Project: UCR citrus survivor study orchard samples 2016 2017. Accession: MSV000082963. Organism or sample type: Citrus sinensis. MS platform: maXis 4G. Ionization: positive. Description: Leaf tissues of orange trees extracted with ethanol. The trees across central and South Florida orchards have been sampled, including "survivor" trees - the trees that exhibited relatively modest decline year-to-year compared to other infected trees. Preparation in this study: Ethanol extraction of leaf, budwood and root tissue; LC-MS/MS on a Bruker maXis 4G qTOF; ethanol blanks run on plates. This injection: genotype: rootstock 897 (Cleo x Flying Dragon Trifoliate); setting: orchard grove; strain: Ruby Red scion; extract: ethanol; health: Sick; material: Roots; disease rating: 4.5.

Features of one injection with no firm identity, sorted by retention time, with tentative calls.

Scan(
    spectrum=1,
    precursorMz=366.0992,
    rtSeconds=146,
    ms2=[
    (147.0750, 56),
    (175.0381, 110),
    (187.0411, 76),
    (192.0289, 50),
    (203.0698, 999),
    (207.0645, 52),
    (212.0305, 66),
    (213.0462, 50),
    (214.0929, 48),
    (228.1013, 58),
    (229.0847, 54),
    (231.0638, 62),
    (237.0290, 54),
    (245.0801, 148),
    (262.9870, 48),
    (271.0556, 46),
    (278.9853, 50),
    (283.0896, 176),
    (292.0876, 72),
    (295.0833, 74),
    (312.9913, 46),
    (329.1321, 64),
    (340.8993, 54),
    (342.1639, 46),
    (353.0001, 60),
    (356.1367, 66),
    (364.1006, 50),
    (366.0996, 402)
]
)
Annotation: Composition C17H20NO6S+; not identified further. This scan alone may not settle the call. (p = 0.96).
Peaks: 175.0381 = C10H7O3+; 187.0411 = C8H11O3S+; 192.0289 = C9H6NO4+; 203.0698 = C12H11O3+; 207.0645 = C11H11O4+; 228.1013 = C14H14NO2+; 229.0847 = C14H13O3+; 231.0638 = C13H11O4+; 245.0801 = C14H13O4+; 366.0996 = C17H20NO6S+ (precursor)

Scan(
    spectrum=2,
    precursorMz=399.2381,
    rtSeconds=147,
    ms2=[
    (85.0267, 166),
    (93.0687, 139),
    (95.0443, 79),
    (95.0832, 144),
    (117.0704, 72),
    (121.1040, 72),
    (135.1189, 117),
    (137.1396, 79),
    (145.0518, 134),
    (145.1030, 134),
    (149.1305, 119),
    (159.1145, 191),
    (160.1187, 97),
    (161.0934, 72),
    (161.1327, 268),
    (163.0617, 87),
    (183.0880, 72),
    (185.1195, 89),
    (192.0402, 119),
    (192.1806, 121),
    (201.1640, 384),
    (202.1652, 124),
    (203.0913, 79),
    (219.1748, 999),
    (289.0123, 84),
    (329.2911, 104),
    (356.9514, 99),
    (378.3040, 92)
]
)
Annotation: Ion C21H35O7+, likely [M+H]+ of C21H34O7; structure open. (p = 0.79).
Peaks: 85.0267 = C4H5O2+; 93.0687 = C7H9+; 117.0704 = C9H9+; 149.1305 = C11H17+; 161.1327 = C12H17+; 201.1640 = C15H21+; 203.0913 = C9H15O5+; 219.1748 = C15H23O+

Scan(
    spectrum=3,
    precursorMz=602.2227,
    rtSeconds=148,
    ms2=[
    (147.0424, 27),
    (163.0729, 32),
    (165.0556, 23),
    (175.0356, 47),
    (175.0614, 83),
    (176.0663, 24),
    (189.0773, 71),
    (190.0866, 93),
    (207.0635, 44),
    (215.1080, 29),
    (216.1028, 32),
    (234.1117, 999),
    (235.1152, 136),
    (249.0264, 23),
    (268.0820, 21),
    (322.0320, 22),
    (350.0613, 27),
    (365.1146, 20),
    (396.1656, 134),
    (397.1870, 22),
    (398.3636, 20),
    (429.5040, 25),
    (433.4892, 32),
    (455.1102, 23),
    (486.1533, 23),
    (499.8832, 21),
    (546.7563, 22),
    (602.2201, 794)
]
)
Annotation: Best ion formula, uncertain: C30H36NO12+. (p = 0.65).
Peaks: 190.0866 = C11H12NO2+; 207.0635 = C11H11O4+; 234.1117 = C13H16NO3+; 396.1656 = C19H26NO8+; 602.2201 = C30H36NO12+ (precursor)

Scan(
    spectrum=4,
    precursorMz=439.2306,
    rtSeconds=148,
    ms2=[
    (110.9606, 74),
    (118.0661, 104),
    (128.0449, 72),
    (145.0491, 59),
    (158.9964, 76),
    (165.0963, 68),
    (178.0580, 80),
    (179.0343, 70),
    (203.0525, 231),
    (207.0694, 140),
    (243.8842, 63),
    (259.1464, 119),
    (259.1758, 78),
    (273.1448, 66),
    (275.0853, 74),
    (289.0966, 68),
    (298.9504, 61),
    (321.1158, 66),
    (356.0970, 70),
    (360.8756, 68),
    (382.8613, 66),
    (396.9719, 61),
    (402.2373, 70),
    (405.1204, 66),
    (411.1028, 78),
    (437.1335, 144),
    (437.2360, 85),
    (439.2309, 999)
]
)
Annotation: Best ion formula, uncertain: C21H36NaO8+. This scan alone may not settle the call.

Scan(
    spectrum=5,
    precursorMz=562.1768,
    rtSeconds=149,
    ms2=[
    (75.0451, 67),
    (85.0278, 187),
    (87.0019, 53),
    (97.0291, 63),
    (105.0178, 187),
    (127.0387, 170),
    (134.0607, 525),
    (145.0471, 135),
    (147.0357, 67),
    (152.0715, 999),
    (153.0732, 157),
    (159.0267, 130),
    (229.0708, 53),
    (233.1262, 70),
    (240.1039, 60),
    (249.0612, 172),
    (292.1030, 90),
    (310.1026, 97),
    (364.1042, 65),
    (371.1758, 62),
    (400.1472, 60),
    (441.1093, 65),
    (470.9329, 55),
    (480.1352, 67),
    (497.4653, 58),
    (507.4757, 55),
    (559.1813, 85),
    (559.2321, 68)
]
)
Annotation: Ion C23H32NO15+, likely [M+H]+ of C23H31NO15; structure open. (p = 0.95).
Peaks: 75.0451 = C3H7O2+; 85.0278 = C4H5O2+; 97.0291 = C5H5O2+; 105.0178 = C3H5O4+; 127.0387 = C6H7O3+; 134.0607 = C8H8NO+; 159.0267 = C6H7O5+; 229.0708 = C10H13O6+; 249.0612 = C9H13O8+; 292.1030 = C11H18NO8+; 480.1352 = C18H26NO14+ loss of C5H6O

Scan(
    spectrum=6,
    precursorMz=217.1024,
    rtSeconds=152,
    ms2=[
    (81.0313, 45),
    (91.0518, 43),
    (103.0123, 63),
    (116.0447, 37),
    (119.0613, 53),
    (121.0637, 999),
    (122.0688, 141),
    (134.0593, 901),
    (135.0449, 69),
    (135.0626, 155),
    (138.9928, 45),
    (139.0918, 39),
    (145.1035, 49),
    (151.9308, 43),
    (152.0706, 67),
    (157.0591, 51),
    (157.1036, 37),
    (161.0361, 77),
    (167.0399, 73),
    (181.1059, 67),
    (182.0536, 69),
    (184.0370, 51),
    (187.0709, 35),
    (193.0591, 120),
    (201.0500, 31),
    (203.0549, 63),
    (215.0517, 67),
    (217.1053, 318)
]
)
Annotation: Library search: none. Tentative formulas, best first: C9H17N2O2S+ 0.08.

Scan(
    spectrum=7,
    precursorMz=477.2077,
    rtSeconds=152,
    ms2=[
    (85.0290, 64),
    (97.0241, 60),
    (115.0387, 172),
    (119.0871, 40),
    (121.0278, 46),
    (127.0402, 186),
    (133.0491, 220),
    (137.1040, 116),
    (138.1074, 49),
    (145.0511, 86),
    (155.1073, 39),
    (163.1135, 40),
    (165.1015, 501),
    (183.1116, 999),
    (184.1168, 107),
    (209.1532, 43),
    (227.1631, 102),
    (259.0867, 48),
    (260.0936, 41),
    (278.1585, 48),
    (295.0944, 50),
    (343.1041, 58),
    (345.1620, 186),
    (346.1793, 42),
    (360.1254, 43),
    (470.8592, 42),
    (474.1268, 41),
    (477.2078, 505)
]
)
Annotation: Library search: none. No formula scored well. Losses from the precursor: C5H8O4 to 345.1620. Low-mass fragments fit 115.0387 C5H7O3+, 85.0290 C4H5O2+.

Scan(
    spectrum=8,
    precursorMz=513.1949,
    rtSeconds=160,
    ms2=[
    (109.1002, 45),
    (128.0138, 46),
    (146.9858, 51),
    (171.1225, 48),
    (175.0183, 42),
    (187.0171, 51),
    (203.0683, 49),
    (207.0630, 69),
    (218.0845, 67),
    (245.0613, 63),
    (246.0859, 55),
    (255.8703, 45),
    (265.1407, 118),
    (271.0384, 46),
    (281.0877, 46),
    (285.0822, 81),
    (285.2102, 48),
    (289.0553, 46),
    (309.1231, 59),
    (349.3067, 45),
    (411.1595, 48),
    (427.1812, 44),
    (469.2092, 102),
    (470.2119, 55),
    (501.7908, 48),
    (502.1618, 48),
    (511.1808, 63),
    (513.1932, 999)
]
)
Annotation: Best ion formula, uncertain: C22H34NaO12+. This scan alone may not settle the call.

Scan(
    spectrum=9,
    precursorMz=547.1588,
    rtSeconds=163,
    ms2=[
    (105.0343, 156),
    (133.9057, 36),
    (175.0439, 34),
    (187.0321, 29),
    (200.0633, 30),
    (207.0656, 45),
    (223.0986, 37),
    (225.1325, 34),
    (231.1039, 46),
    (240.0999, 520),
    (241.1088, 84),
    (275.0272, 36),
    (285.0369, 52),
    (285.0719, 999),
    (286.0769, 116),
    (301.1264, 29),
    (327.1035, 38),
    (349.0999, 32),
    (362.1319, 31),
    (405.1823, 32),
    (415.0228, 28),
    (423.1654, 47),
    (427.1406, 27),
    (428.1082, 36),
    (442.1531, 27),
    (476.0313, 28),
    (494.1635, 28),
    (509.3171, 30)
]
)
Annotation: Best ion formula, uncertain: C28H28NaO10+. This ion alone may not settle the call. (p = 0.59).
Peaks: 105.0343 = C7H5O+; 207.0656 = C11H11O4+

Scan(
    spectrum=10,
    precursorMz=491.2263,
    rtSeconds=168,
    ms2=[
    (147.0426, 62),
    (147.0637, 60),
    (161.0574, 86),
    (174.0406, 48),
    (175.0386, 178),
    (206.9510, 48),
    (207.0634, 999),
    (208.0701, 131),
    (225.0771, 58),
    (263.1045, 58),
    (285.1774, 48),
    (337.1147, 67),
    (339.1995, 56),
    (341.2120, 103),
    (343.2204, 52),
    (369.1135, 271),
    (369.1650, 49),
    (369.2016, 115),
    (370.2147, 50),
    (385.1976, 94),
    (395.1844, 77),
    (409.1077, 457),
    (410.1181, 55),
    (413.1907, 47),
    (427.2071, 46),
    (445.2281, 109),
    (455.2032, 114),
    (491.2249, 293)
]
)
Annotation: Best ion formula, uncertain: C26H35O9+. (p = 0.81).
Peaks: 147.0426 = C9H7O2+; 147.0637 = C6H11O4+; 175.0386 = C10H7O3+; 207.0634 = C11H11O4+; 263.1045 = C18H15O2+; 341.2120 = C22H29O3+; 369.1135 = C17H21O9+; 369.1650 = C22H25O5+; 369.2016 = C23H29O4+; 385.1976 = C23H29O5+; 395.1844 = C24H27O5+ loss of C2H8O4; 413.1907 = C24H29O6+ loss of C2H6O3; 427.2071 = C25H31O6+ loss of CH2O2 + H2O; 455.2032 = C26H31O7+ loss of 2 H2O; 491.2249 = C26H35O9+ (precursor)

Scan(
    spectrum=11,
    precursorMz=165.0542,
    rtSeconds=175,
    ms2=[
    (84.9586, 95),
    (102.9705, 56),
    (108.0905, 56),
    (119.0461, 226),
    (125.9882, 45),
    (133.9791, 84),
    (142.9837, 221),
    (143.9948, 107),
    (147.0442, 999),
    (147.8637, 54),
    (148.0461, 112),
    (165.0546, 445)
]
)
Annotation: Composition C9H9O3+; not identified further. This scan alone may not settle the call. (p = 0.93).
Peaks: 147.0442 = C9H7O2+ loss of H2O; 165.0546 = C9H9O3+ (precursor)

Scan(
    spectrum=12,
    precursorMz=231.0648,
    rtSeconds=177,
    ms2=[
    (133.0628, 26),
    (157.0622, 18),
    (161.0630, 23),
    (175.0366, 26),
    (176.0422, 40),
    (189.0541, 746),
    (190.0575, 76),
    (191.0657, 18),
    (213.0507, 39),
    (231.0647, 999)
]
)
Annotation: Composition C13H11O4+; not identified further. This scan alone may not settle the call. (p = 0.94).
Peaks: 189.0541 = C11H9O3+ loss of C2H2O; 231.0647 = C13H11O4+ (precursor)

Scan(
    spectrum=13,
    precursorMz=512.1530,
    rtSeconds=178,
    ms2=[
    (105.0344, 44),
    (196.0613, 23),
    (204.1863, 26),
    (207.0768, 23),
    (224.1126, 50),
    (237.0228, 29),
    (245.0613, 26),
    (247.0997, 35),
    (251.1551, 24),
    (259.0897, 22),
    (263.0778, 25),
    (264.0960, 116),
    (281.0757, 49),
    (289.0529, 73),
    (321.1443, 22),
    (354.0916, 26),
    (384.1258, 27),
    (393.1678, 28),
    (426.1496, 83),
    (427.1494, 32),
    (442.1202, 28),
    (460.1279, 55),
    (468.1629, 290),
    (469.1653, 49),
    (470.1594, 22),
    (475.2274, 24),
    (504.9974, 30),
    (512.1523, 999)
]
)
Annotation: Ion C24H27NNaO10+, likely [M+Na]+ of C24H27NO10; structure open. This scan alone may not settle the call. (p = 0.72).
Peaks: 105.0344 = C7H5O+; 207.0768 = C13H12NaO+; 224.1126 = C8H18NO6+; 237.0228 = C7H9O9+; 245.0613 = C8H14NaO7+; 281.0757 = C15H14NaO4+; 354.0916 = C17H17NNaO6+; 393.1678 = C22H26NaO5+; 426.1496 = C21H25NNaO7+ loss of C3H2O3; 468.1629 = C23H27NNaO8+ loss of CO2; 512.1523 = C24H27NNaO10+ (precursor)

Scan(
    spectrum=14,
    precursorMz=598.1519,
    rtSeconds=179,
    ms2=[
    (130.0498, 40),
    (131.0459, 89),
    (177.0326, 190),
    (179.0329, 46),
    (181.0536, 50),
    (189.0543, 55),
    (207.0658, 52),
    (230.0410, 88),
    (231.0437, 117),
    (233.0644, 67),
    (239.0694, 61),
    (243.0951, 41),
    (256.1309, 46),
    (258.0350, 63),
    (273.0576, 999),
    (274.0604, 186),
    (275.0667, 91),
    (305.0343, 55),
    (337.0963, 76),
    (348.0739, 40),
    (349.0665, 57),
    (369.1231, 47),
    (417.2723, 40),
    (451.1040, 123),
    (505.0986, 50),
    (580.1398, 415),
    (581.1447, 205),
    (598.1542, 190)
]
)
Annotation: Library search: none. Tentative formulas, best first: C27H29NNaO13+ 0.61; C24H28N3O15+ 0.14. If right, neutral C27H29NO13, [M+Na]+. Under C27H29NNaO13+: fragment formulas: 580.1398 C27H27NNaO12+, 451.1040 C24H19O9+, 258.0350 C11H9NNaO5+, 239.0694 C15H11O3+, 233.0644 C9H13O7+, 230.0410 C10H9NNaO4+, 207.0658 C11H11O4+, 189.0543 C11H9O3+, 179.0329 C9H7O4+, 131.0459 C7H8NaO+, 130.0498 C5H8NO3+. Losses from the precursor: H2O to 580.1398.

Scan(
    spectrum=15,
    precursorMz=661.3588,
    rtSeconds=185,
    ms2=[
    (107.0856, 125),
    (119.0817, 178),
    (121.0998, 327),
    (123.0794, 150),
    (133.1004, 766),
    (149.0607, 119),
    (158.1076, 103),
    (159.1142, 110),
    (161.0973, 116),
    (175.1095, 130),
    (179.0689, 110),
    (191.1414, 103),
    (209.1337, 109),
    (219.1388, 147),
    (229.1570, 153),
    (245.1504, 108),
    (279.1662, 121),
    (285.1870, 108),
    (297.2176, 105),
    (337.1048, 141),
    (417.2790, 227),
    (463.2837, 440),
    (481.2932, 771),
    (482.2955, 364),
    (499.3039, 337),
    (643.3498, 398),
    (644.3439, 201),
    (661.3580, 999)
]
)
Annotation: Best ion formula, uncertain: C36H53O11+. (p = 0.82).
Peaks: 107.0856 = C8H11+; 121.0998 = C9H13+; 123.0794 = C8H11O+; 133.1004 = C10H13+; 175.1095 = C12H15O+; 179.0689 = C10H11O3+; 191.1414 = C13H19O+; 219.1388 = C14H19O2+; 229.1570 = C16H21O+; 245.1504 = C16H21O2+; 297.2176 = C21H29O+; 337.1048 = C20H17O5+; 463.2837 = C30H39O4+; 481.2932 = C30H41O5+; 499.3039 = C30H43O6+; 643.3498 = C36H51O10+ loss of H2O; 661.3580 = C36H53O11+ (precursor)

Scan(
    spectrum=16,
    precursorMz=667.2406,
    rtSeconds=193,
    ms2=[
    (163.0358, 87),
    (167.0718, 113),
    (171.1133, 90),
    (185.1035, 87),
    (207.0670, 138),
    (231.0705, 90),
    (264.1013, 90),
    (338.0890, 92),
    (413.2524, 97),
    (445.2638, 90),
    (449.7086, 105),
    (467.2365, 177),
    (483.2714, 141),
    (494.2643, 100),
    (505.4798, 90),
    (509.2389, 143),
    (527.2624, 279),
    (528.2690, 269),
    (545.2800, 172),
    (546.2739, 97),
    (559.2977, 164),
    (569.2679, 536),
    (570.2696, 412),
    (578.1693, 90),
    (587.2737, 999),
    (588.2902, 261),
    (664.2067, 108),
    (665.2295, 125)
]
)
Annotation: Best ion formula, uncertain: C30H44NaO13S+. This scan alone may not settle the call.

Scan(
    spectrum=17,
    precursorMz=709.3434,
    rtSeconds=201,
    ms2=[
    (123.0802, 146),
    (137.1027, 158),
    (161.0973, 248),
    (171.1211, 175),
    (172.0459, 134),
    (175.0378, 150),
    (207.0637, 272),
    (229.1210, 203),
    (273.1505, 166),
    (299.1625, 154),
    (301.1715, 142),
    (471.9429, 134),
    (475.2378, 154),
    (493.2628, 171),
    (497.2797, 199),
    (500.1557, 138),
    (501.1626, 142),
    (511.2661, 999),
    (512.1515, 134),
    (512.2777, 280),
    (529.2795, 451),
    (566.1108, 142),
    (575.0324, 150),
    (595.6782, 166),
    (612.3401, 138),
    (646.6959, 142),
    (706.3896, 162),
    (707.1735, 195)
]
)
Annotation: Best ion formula, uncertain: C36H53O14+.

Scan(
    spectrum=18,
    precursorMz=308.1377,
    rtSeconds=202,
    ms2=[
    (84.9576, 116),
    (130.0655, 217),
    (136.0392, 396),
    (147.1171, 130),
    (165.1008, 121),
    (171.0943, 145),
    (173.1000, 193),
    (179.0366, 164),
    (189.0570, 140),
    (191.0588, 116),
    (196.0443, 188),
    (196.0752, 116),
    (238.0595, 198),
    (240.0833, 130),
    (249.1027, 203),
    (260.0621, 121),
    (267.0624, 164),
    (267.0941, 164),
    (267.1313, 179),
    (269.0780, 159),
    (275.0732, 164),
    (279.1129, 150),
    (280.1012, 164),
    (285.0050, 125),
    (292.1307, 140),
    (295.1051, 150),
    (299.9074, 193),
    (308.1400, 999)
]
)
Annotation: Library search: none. No formula scored well. Low-mass fragments fit 147.1171 C11H15+, 130.0655 C9H8N+. Commonly read as 130.0655 (indole methylene), though other structures fit.

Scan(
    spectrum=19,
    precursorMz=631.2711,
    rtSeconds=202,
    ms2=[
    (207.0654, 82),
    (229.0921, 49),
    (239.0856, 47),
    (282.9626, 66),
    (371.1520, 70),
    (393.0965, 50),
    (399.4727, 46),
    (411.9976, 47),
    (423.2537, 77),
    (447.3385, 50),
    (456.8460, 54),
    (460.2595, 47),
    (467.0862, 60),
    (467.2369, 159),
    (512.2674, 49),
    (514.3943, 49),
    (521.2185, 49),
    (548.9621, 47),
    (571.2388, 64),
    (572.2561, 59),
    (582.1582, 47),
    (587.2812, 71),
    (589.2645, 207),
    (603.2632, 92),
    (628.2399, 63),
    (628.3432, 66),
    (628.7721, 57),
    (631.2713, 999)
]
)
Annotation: Best ion formula, uncertain: C31H44NaO12+. This ion alone may not settle the call. (p = 0.78).
Peaks: 207.0654 = C11H11O4+; 229.0921 = C7H17O8+; 239.0856 = C19H11+; 371.1520 = C14H27O11+; 393.0965 = C13H22NaO12+; 521.2185 = C30H33O8+; 587.2812 = C30H44NaO10+ loss of CO2; 589.2645 = C31H41O11+ loss of H3NaO; 631.2713 = C31H44NaO12+ (precursor)
